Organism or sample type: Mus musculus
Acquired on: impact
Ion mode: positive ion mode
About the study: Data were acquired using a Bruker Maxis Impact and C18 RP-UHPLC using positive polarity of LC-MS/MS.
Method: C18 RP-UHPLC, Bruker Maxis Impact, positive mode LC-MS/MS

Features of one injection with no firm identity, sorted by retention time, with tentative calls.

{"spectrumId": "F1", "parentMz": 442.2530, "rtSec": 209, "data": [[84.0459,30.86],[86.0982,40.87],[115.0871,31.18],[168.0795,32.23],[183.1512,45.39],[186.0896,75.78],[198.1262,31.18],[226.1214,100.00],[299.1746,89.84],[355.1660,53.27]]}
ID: Small ions: 115.0871 C5H11N2O+. No formula scored well. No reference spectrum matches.

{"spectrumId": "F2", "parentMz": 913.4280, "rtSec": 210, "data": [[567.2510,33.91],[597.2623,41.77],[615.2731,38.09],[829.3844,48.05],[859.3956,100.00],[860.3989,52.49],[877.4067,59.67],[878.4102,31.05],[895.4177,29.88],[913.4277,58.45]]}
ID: Neutral losses: H2O to 895.4177, 2 H2O to 877.4067, 3 H2O to 859.3956. No formula scored well. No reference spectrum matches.

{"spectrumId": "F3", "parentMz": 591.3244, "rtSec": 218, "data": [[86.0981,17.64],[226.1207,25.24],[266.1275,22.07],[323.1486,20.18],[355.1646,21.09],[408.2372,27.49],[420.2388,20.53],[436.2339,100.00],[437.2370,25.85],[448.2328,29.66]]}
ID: No formula scored well. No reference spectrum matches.

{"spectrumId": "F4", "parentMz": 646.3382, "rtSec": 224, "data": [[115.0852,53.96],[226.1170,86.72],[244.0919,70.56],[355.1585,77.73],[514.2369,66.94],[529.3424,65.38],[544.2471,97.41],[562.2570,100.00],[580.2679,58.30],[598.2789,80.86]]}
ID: Small ions: 115.0852 C5H11N2O+. No formula scored well. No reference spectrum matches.

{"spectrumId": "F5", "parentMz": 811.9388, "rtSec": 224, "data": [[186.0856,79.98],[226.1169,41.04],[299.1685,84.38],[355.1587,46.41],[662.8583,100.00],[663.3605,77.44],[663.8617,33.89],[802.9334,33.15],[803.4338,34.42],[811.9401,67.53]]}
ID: No formula scored well. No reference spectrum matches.

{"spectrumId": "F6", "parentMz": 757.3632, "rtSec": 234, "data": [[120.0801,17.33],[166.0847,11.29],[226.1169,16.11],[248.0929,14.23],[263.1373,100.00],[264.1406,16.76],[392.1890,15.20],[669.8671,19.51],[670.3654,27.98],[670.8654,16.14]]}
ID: Tentative formulas, best first: C38H53N4O12+, score 0.10. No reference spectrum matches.

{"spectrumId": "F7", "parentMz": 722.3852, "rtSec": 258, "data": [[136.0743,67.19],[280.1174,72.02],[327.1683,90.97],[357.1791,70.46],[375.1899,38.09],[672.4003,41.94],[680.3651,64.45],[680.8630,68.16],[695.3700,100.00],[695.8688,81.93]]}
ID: Neutral losses: HCN to 695.3700. No formula scored well. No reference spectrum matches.

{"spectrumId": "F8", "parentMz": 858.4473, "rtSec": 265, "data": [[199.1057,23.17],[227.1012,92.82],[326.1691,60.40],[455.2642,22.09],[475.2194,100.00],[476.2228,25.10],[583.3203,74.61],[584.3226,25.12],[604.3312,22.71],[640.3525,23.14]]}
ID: No formula scored well. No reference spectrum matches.
